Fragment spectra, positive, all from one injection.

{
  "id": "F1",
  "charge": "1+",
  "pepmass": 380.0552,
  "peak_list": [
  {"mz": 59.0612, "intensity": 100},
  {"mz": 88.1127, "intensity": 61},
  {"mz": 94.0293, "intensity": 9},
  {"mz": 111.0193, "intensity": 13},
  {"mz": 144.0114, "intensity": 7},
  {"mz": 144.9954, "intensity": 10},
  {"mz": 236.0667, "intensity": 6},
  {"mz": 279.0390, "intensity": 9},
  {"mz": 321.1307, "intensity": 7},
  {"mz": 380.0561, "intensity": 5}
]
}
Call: Formula candidates: C16H15FN3O3S2+ (93% of fragment height); C15H14N3O7S+ (93% of fragment height). Top candidate: [M+H]+ of C16H14FN3O3S2. If C16H15FN3O3S2+: main product ions: 279.0390 C16H8FN2S+, 236.0667 C11H11FN3S+, 144.9954 C5H5O3S+, 144.0114 C5H6NO2S+, 59.0612 C2H7N2+. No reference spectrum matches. tR 37 s.

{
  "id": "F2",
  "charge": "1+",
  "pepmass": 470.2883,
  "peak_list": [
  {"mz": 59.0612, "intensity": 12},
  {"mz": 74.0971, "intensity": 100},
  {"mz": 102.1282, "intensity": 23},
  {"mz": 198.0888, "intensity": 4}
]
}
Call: Low-mass fragments fit 102.1282 C6H16N+, 74.0971 C4H12N+, 59.0612 C2H7N2+. No formula scored well. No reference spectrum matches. tR 60 s.

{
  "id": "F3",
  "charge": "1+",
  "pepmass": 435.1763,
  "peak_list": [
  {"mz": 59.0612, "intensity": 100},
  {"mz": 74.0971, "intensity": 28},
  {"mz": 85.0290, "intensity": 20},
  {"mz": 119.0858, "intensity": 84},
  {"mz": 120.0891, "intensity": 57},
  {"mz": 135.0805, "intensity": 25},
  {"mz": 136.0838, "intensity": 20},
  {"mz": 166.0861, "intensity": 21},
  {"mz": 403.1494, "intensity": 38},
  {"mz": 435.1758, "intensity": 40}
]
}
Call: Low-mass fragments fit 119.0858 C9H11+, 85.0290 C4H5O2+, 74.0971 C4H12N+, 59.0612 C2H7N2+. Formula candidates: C21H27N2O8+ (89% of fragment height). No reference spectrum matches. tR 49 s.

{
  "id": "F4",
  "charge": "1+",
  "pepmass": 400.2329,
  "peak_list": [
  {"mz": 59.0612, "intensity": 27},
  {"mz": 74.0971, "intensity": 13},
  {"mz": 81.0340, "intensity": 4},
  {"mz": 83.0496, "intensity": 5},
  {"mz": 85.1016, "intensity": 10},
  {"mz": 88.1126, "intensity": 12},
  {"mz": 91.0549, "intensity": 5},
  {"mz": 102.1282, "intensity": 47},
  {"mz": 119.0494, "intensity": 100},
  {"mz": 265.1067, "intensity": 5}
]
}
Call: Low-mass fragments fit 102.1282 C6H16N+, 88.1126 C5H14N+, 85.1016 C6H13+, 74.0971 C4H12N+, 59.0612 C2H7N2+. No formula scored well. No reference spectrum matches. tR 48 s.

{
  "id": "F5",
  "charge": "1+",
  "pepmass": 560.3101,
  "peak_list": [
  {"mz": 59.0612, "intensity": 14},
  {"mz": 60.0815, "intensity": 8, "ion": "C3H10N+"},
  {"mz": 86.0970, "intensity": 25, "ion": "C5H12N+"},
  {"mz": 88.1125, "intensity": 9, "ion": "C5H14N+"},
  {"mz": 104.1074, "intensity": 65, "ion": "C5H14NO+"},
  {"mz": 124.9999, "intensity": 12},
  {"mz": 184.0733, "intensity": 100},
  {"mz": 560.3115, "intensity": 37, "ion": "C26H52KNO7P+ precursor"}
]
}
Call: Tentative composition C26H52KNO7P+. The call may need more than this one scan. Confidence 0.60. tR 56 s.

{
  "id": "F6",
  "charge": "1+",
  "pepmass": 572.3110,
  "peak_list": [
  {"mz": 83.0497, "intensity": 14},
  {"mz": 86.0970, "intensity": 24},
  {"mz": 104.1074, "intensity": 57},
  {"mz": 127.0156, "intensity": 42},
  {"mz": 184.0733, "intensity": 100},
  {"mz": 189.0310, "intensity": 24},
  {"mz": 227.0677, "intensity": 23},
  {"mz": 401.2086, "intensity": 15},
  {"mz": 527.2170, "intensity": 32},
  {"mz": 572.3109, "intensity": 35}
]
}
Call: Low-mass fragments fit 104.1074 C5H14NO+, 86.0970 C5H12N+. Commonly read as 104.1074 (choline), though other structures fit. No formula scored well. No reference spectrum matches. tR 51 s.

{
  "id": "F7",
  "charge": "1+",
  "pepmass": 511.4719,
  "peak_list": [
  {"mz": 57.0707, "intensity": 72, "ion": "C4H9+"},
  {"mz": 71.0862, "intensity": 96, "ion": "C5H11+"},
  {"mz": 85.1018, "intensity": 64, "ion": "C6H13+"},
  {"mz": 96.9224, "intensity": 100},
  {"mz": 98.9196, "intensity": 38},
  {"mz": 101.0600, "intensity": 49, "ion": "C5H9O2+"},
  {"mz": 111.0445, "intensity": 40, "ion": "C6H7O2+"},
  {"mz": 129.0548, "intensity": 42, "ion": "C6H9O3+"},
  {"mz": 147.0654, "intensity": 34, "ion": "C6H11O4+"},
  {"mz": 337.1044, "intensity": 21}
]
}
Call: Tentative composition C32H63O4+. Confidence 0.69. tR 42 s.

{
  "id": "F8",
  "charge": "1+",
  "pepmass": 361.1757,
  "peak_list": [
  {"mz": 59.0612, "intensity": 73, "ion": "C2H7N2+"},
  {"mz": 74.0971, "intensity": 67, "ion": "C4H12N+"},
  {"mz": 85.0290, "intensity": 46, "ion": "C4H5O2+"},
  {"mz": 88.1127, "intensity": 29, "ion": "C5H14N+"},
  {"mz": 129.0183, "intensity": 47, "ion": "C5H5O4+"},
  {"mz": 255.1126, "intensity": 40, "ion": "C15H15N2O2+"},
  {"mz": 297.1235, "intensity": 100, "ion": "C17H17N2O3+ (loss of C2H8O2)"},
  {"mz": 301.1176, "intensity": 29, "ion": "C16H17N2O4+ (loss of C3H8O)"},
  {"mz": 329.1493, "intensity": 64, "ion": "C18H21N2O4+ (loss of CH4O)"},
  {"mz": 361.1741, "intensity": 42, "ion": "C19H25N2O5+ precursor"}
]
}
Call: Ion C19H25N2O5+, likely [M+H]+ of C19H24N2O5; structure open. A better scan would help confirm this. Confidence 0.81. tR 50 s.

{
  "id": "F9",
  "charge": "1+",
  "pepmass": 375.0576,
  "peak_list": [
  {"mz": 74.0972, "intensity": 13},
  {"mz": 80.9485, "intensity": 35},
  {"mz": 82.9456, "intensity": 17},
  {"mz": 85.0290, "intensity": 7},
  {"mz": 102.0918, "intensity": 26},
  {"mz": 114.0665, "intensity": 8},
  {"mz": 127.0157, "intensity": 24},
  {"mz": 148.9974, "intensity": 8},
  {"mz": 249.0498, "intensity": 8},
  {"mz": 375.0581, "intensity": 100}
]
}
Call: Ion C9H22NaO10P2+, likely [M+Na]+ of C9H22O10P2; structure open. tR 40 s.

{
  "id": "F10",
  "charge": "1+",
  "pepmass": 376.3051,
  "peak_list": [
  {"mz": 70.0658, "intensity": 18, "ion": "C4H8N+"},
  {"mz": 84.0814, "intensity": 3, "ion": "C5H10N+"},
  {"mz": 103.0394, "intensity": 47, "ion": "C4H7O3+"},
  {"mz": 132.1020, "intensity": 8, "ion": "C6H14NO2+"},
  {"mz": 146.1176, "intensity": 8, "ion": "C7H16NO2+"},
  {"mz": 256.2632, "intensity": 3, "ion": "C16H34NO+"},
  {"mz": 300.2896, "intensity": 53, "ion": "C18H38NO2+ (loss of C2H4O3)"},
  {"mz": 301.2928, "intensity": 8},
  {"mz": 314.2689, "intensity": 17, "ion": "C18H36NO3+ (loss of C2H6O2)"},
  {"mz": 376.3056, "intensity": 100, "ion": "C20H42NO5+ precursor"}
]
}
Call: Ion C20H42NO5+, likely [M+H]+ of C20H41NO5; structure open. Confidence 0.85. tR 61 s.

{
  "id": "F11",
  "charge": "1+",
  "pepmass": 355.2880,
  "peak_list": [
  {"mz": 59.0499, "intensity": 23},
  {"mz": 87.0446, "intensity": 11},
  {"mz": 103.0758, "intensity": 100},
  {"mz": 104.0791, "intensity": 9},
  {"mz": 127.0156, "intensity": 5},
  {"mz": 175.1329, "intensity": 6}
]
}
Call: Tentative composition C17H40NO6+. What was isolated is the M+1 isotope of that ion. Confidence 0.57. tR 44 s.

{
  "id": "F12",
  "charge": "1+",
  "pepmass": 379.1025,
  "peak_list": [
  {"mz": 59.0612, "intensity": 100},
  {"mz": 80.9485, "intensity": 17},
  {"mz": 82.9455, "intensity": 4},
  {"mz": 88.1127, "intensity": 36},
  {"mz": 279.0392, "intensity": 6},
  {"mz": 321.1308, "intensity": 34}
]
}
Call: Low-mass fragments fit 88.1127 C5H14N+, 59.0612 C2H7N2+. No formula scored well. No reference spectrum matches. tR 42 s.

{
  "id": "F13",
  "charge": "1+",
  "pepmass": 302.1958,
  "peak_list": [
  {"mz": 59.0612, "intensity": 8},
  {"mz": 62.0608, "intensity": 8, "ion": "C2H8NO+"},
  {"mz": 81.0705, "intensity": 12, "ion": "C6H9+"},
  {"mz": 85.0291, "intensity": 8, "ion": "C4H5O2+"},
  {"mz": 88.1127, "intensity": 10, "ion": "C5H14N+"},
  {"mz": 102.0918, "intensity": 100, "ion": "C5H12NO+"},
  {"mz": 112.8961, "intensity": 21},
  {"mz": 123.1171, "intensity": 24, "ion": "C9H15+"},
  {"mz": 255.1126, "intensity": 8},
  {"mz": 302.1963, "intensity": 83, "ion": "C15H28NO5+ precursor"}
]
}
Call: Tentatively CC1(C)CC(OC(=O)CCC(=O)O)CC(C)(C)N1CCO (C15H27NO5, [M+H]+). A better scan would help confirm this. Confidence 0.58. tR 43 s.
Ranked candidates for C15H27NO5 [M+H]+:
- CC1(C)CC(OC(=O)CCC(=O)O)CC(C)(C)N1CCO, p=0.58
- CC1(C)CC(O)CC(C)(C)N1CCOC(=O)CCC(=O)O, p=0.04
- CCON1C(C)(C)CC(OC(=O)CCC(=O)O)CC1(C)C, p=0.03
- CC(O)N1C(C)(C)CC(OC(=O)CCC(=O)O)CC1(C)C, p=0.03
- none of these, p=0.32

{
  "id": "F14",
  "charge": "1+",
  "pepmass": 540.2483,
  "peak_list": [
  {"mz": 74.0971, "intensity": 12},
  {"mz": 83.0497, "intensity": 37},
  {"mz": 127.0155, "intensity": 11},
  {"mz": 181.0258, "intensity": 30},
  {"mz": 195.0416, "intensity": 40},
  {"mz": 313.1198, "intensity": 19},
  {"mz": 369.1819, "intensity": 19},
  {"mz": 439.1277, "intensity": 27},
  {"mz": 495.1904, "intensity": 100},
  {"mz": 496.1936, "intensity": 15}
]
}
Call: Mass differences fit C2H7N to 495.1904. Low-mass fragments fit 74.0971 C4H12N+. No formula scored well. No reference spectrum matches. tR 51 s.

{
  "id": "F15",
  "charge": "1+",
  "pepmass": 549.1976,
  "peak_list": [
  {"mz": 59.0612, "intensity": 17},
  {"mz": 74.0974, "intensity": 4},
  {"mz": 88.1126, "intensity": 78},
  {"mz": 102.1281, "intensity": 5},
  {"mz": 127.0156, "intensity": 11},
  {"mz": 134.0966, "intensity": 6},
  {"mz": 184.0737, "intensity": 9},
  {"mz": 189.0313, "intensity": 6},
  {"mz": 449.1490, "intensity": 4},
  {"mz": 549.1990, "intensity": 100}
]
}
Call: Tentative composition C22H40NaO10P2+. This ion alone may not settle the call. tR 56 s.

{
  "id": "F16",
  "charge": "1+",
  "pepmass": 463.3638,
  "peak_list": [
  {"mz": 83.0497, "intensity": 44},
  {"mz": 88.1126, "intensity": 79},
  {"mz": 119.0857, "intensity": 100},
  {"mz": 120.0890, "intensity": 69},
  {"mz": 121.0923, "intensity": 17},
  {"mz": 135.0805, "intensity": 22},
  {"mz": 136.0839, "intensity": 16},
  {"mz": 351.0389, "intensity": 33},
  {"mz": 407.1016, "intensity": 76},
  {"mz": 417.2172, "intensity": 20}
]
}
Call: Low-mass fragments fit 119.0857 C9H11+, 88.1126 C5H14N+. No formula scored well. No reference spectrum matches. tR 52 s.

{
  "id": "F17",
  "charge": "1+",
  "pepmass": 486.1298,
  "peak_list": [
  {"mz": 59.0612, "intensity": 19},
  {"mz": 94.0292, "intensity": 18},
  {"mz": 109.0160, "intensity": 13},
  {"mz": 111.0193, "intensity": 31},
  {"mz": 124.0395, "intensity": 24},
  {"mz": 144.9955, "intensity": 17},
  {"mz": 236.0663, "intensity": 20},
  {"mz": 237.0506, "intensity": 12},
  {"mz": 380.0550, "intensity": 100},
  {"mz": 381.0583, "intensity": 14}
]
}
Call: Low-mass fragments fit 59.0612 C2H7N2+. No formula scored well. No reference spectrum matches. tR 37 s.

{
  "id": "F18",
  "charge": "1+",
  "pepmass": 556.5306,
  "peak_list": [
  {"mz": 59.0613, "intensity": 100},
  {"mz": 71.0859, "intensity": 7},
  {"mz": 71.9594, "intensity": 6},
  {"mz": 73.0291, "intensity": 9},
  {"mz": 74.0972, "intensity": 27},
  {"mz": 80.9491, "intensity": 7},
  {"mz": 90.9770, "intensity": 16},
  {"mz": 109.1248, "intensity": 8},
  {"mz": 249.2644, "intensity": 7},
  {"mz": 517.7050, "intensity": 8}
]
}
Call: Low-mass fragments fit 74.0972 C4H12N+, 73.0291 C3H5O2+, 71.0859 C5H11+, 59.0613 C2H7N2+. No formula scored well. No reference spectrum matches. tR 31 s.

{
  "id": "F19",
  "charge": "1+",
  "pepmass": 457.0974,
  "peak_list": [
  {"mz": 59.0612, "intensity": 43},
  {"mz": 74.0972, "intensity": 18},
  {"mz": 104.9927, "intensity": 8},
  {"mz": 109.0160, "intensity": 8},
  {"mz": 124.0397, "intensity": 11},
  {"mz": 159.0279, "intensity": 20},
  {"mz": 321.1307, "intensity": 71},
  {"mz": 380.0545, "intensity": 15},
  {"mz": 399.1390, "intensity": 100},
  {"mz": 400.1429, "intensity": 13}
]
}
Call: Low-mass fragments fit 74.0972 C4H12N+, 59.0612 C2H7N2+. No formula scored well. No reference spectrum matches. tR 45 s.

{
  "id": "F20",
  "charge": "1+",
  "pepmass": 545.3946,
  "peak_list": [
  {"mz": 59.0612, "intensity": 13, "ion": "C2H7N2+"},
  {"mz": 70.0660, "intensity": 8, "ion": "C4H8N+"},
  {"mz": 74.0972, "intensity": 9, "ion": "C4H12N+"},
  {"mz": 80.9485, "intensity": 9},
  {"mz": 112.1124, "intensity": 12, "ion": "C7H14N+"},
  {"mz": 112.8960, "intensity": 4},
  {"mz": 326.2477, "intensity": 6, "ion": "C22H32NO+"},
  {"mz": 400.2841, "intensity": 28, "ion": "C25H38NO3+"},
  {"mz": 442.3316, "intensity": 100, "ion": "C28H44NO3+"},
  {"mz": 443.3344, "intensity": 18}
]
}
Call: Tentative composition C32H53N2O5+. Confidence 0.61. tR 43 s.
Ranked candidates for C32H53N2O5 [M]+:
- C=CC[N+]1(C2CC3C4CCC5CC(O)C([N+]6([O-])CCOCC6)CC5(C)C4CCC3(C)C2OC(C)=O)CCCC1, p=0.30
- none of these, p=0.70

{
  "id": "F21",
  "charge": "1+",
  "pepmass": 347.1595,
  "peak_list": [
  {"mz": 59.0612, "intensity": 42, "ion": "C2H7N2+"},
  {"mz": 88.1126, "intensity": 18, "ion": "C5H14N+"},
  {"mz": 227.1174, "intensity": 16, "ion": "C14H15N2O+"},
  {"mz": 240.0885, "intensity": 14, "ion": "C11H14NO5+"},
  {"mz": 241.0968, "intensity": 41, "ion": "C14H13N2O2+"},
  {"mz": 255.1126, "intensity": 100, "ion": "C15H15N2O2+ (loss of C3H8O3)"},
  {"mz": 283.1078, "intensity": 56, "ion": "C16H15N2O3+ (loss of C2H8O2)"},
  {"mz": 297.1231, "intensity": 49, "ion": "C17H17N2O3+ (loss of CH6O2)"},
  {"mz": 315.1335, "intensity": 46, "ion": "C17H19N2O4+ (loss of CH4O)"},
  {"mz": 347.1633, "intensity": 14, "ion": "C18H23N2O5+ precursor"}
]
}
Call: Ion C18H23N2O5+, likely [M+H]+ of C18H22N2O5; structure open. A better scan would help confirm this. Confidence 0.91. tR 47 s.

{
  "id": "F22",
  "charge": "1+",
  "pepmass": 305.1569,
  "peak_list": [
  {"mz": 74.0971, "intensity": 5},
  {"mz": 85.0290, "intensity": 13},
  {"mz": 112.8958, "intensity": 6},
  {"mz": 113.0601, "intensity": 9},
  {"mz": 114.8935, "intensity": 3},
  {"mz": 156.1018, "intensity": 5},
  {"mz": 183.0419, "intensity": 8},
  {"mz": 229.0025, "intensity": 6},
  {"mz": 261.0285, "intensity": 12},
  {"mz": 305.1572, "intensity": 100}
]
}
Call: Low-mass fragments fit 85.0290 C4H5O2+, 74.0971 C4H12N+. No formula scored well. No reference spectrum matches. tR 44 s.

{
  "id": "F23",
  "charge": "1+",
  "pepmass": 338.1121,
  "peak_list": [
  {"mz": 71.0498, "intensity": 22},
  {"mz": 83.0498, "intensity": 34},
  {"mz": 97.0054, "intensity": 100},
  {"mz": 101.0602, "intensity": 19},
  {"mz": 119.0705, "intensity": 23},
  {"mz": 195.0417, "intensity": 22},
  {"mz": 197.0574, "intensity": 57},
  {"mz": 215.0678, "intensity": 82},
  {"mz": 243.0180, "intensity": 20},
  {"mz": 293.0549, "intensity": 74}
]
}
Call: Mass differences fit C2H7N to 293.0549. Low-mass fragments fit 119.0705 C5H11O3+, 71.0498 C4H7O+. Formula candidates: C14H22NNaO5P+ (93% of fragment height). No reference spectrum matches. tR 39 s.

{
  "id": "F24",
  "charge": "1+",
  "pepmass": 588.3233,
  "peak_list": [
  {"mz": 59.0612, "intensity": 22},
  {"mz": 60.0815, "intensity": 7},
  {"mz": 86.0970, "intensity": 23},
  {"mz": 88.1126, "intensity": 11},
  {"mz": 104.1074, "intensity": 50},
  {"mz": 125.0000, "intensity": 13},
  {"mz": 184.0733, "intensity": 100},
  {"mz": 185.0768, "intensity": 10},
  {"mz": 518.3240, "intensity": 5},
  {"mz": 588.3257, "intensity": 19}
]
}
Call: Low-mass fragments fit 104.1074 C5H14NO+, 88.1126 C5H14N+, 86.0970 C5H12N+, 60.0815 C3H10N+, 59.0612 C2H7N2+. Commonly read as 104.1074 (choline), though other structures fit. No formula scored well. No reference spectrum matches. tR 58 s.

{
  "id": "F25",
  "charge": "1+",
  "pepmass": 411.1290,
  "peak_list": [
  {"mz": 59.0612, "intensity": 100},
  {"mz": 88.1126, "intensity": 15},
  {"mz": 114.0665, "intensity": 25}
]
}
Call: Low-mass fragments fit 88.1126 C5H14N+, 59.0612 C2H7N2+. Formula candidates: C20H19N4O6+ (84% of fragment height). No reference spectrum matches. tR 38 s.

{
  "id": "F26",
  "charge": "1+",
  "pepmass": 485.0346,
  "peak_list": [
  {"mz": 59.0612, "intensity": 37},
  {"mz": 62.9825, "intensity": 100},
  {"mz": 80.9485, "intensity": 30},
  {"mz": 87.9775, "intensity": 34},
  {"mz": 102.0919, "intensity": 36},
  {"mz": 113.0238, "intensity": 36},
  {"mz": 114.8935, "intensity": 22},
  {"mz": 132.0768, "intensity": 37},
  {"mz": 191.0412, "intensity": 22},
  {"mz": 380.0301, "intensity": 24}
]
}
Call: Low-mass fragments fit 113.0238 C5H5O3+, 59.0612 C2H7N2+. No formula scored well. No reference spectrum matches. tR 43 s.

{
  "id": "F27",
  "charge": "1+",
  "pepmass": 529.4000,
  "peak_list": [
  {"mz": 57.0707, "intensity": 12, "ion": "C4H9+"},
  {"mz": 59.0612, "intensity": 36, "ion": "C2H7N2+"},
  {"mz": 71.0862, "intensity": 15, "ion": "C5H11+"},
  {"mz": 72.0815, "intensity": 65, "ion": "C4H10N+"},
  {"mz": 88.1127, "intensity": 21, "ion": "C5H14N+"},
  {"mz": 114.0665, "intensity": 47},
  {"mz": 115.1233, "intensity": 100, "ion": "C6H15N2+"},
  {"mz": 116.1437, "intensity": 22, "ion": "C7H18N+"},
  {"mz": 487.3517, "intensity": 18, "ion": "C29H47N2O4+ (loss of C3H6)"},
  {"mz": 529.4000, "intensity": 77, "ion": "C32H53N2O4+ precursor"}
]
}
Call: Ion C32H53N2O4+, likely [M]+ of C32H53N2O4; structure open. A better scan would help confirm this. Confidence 0.90. tR 49 s.
Ranked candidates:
- Rocuronium, C=CC[N+]1(C2CC3C4CCC5CC(O)C(N6CCOCC6)CC5(C)C4CCC3(C)C2OC(C)=O)CCCC1 as [M]+, p=0.30
- C=CC[N+]1(C2CC3C4CCC5CC(OC(C)=O)C(N6CCOCC6)CC5(C)C4CCC3(C)C2O)CCCC1 as [M]+, p=0.25
- C=CC[N+]1(C2(N3CCOCC3)CC3(C)C(CCC4C3CCC3(C)C(OC(C)=O)CCC43)CC2O)CCCC1 as [M]+, p=0.05
- C=CCC1CCCN1C1CC2C3CCC4CC(O)C(N5CCOCC5)CC4(C)C3CCC2(C)C1OC(C)=O as [M+H]+, p=0.03
- none of these, p=0.37

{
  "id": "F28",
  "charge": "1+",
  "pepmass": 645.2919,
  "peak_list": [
  {"mz": 253.0968, "intensity": 44, "ion": "C15H13N2O2+"},
  {"mz": 295.1075, "intensity": 51, "ion": "C17H15N2O3+"},
  {"mz": 297.1232, "intensity": 60, "ion": "C17H17N2O3+"},
  {"mz": 344.1754, "intensity": 32, "ion": "C22H22N3O+"},
  {"mz": 462.2023, "intensity": 50, "ion": "C26H28N3O5+"},
  {"mz": 463.2111, "intensity": 32},
  {"mz": 494.2287, "intensity": 58, "ion": "C27H32N3O6+"},
  {"mz": 581.2392, "intensity": 100, "ion": "C33H33N4O6+ (loss of C2H8O2)"},
  {"mz": 582.2422, "intensity": 22},
  {"mz": 613.2658, "intensity": 31, "ion": "C34H37N4O7+ (loss of CH4O)"}
]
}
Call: Ion C35H41N4O8+, likely [M+H]+ of C35H40N4O8; structure open. Confidence 0.75. tR 49 s.
Ranked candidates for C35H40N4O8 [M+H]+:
- C=CC1=C(C)C(=C(OC)c2[nH]c(C(OC)c3[nH]c(C=C4NC(=O)C(C)=C4C=C)c(C)c3CCC(=O)O)c(CCC(=O)O)c2C)NC1=O, p=0.19
- none of these, p=0.81

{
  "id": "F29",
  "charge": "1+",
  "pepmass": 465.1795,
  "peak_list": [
  {"mz": 83.0497, "intensity": 50, "ion": "C5H7O+"},
  {"mz": 117.0102, "intensity": 52},
  {"mz": 175.0153, "intensity": 75, "ion": "C6H8O4P+"},
  {"mz": 181.0259, "intensity": 28, "ion": "C5H10O5P+"},
  {"mz": 331.1301, "intensity": 100},
  {"mz": 377.0912, "intensity": 36, "ion": "C15H23O7P2+ (loss of C5H12O)"},
  {"mz": 387.1929, "intensity": 49},
  {"mz": 409.1174, "intensity": 27, "ion": "C16H27O8P2+ (loss of C4H8)"},
  {"mz": 433.1536, "intensity": 73, "ion": "C19H31O7P2+ (loss of CH4O)"},
  {"mz": 465.1800, "intensity": 94, "ion": "C20H35O8P2+ precursor"}
]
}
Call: Tentative composition C20H35O8P2+. This ion alone may not settle the call. Confidence 0.68. tR 52 s.

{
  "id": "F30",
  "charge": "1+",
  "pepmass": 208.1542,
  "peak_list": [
  {"mz": 58.0659, "intensity": 27, "ion": "C3H8N+"},
  {"mz": 59.0499, "intensity": 10, "ion": "C3H7O+"},
  {"mz": 70.0659, "intensity": 18, "ion": "C4H8N+"},
  {"mz": 88.0763, "intensity": 11, "ion": "C4H10NO+"},
  {"mz": 132.1020, "intensity": 9, "ion": "C6H14NO2+ (loss of C3H8O2)"},
  {"mz": 146.1176, "intensity": 48, "ion": "C7H16NO2+ (loss of C2H6O2)"},
  {"mz": 149.0234, "intensity": 50},
  {"mz": 150.1127, "intensity": 12, "ion": "C6H16NO3+ (loss of C3H6O)"},
  {"mz": 166.0497, "intensity": 9},
  {"mz": 208.1543, "intensity": 100, "ion": "C9H22NO4+ precursor"}
]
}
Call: Ion C9H22NO4+, likely [M+H]+ of C9H21NO4; structure open. Confidence 0.79. tR 45 s.

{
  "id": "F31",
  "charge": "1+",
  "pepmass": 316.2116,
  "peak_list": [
  {"mz": 80.9485, "intensity": 21},
  {"mz": 81.0705, "intensity": 9, "ion": "C6H9+"},
  {"mz": 82.9455, "intensity": 15},
  {"mz": 84.0814, "intensity": 6, "ion": "C5H10N+"},
  {"mz": 102.0918, "intensity": 100, "ion": "C5H12NO+"},
  {"mz": 115.0392, "intensity": 7, "ion": "C5H7O3+"},
  {"mz": 123.1170, "intensity": 22, "ion": "C9H15+"},
  {"mz": 135.0805, "intensity": 7, "ion": "C9H11O+"},
  {"mz": 216.1229, "intensity": 11, "ion": "C10H18NO4+"},
  {"mz": 316.2116, "intensity": 69, "ion": "C16H30NO5+ precursor"}
]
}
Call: Ion C16H30NO5+, likely [M+H]+ of C16H29NO5; structure open. Confidence 0.85. tR 40 s.
Ranked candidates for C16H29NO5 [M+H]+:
- COC(=O)CCC(=O)OCCN1C(C)(C)CC(O)CC1(C)C, p=0.11
- CC1(C)CC(OC(=O)CCCC(=O)O)CC(C)(C)N1CCO (in silico), p=0.03
- COC(=O)CCC(=O)OC1CC(C)(C)N(CCO)C(C)(C)C1 (in silico), p=0.03
- none of these, p=0.83

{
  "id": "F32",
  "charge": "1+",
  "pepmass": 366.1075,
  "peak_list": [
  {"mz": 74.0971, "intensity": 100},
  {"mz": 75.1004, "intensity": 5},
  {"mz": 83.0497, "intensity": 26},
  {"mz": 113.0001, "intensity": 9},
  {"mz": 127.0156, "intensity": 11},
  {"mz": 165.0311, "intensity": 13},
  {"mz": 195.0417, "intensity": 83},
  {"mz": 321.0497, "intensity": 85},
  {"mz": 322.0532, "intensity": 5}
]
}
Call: Mass differences fit C2H7N to 321.0497. Low-mass fragments fit 74.0971 C4H12N+. Formula candidates: C15H22NNaO6P+ (93% of fragment height). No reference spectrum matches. tR 39 s.

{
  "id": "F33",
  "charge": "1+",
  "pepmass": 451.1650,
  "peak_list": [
  {"mz": 59.0612, "intensity": 27},
  {"mz": 83.0498, "intensity": 45, "ion": "C5H7O+"},
  {"mz": 117.0103, "intensity": 31},
  {"mz": 165.0311, "intensity": 38, "ion": "C5H10O4P+"},
  {"mz": 175.0154, "intensity": 70, "ion": "C6H8O4P+"},
  {"mz": 331.1303, "intensity": 85},
  {"mz": 377.0914, "intensity": 35, "ion": "C15H23O7P2+ (loss of C4H10O)"},
  {"mz": 387.1933, "intensity": 27},
  {"mz": 395.1020, "intensity": 57, "ion": "C15H25O8P2+ (loss of C4H8)"},
  {"mz": 451.1643, "intensity": 100, "ion": "C19H33O8P2+ precursor"}
]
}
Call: Tentative composition C19H33O8P2+. Confidence 0.61. tR 57 s.

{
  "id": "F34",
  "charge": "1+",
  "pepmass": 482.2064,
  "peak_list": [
  {"mz": 83.0498, "intensity": 23, "ion": "C5H7O+"},
  {"mz": 117.0103, "intensity": 22},
  {"mz": 175.0153, "intensity": 29, "ion": "C6H8O4P+"},
  {"mz": 181.0257, "intensity": 15, "ion": "C5H10O5P+"},
  {"mz": 331.1302, "intensity": 62},
  {"mz": 377.0909, "intensity": 20},
  {"mz": 387.1929, "intensity": 25},
  {"mz": 433.1541, "intensity": 39, "ion": "C19H31O7P2+ (loss of CH7NO)"},
  {"mz": 465.1801, "intensity": 100, "ion": "C20H35O8P2+ (loss of NH3)"},
  {"mz": 466.1838, "intensity": 17}
]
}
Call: Tentative composition C20H38NO8P2+. Confidence 0.72. tR 53 s.

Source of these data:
Organism or sample type: Homo sapiens
Preparation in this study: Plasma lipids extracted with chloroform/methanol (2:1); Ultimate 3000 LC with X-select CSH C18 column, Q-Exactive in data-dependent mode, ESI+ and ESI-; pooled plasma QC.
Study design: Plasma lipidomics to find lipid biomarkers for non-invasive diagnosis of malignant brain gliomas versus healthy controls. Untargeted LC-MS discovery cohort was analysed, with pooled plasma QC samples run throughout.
Extract: chloroform/methanol (2:1)
Material: plasma
Title: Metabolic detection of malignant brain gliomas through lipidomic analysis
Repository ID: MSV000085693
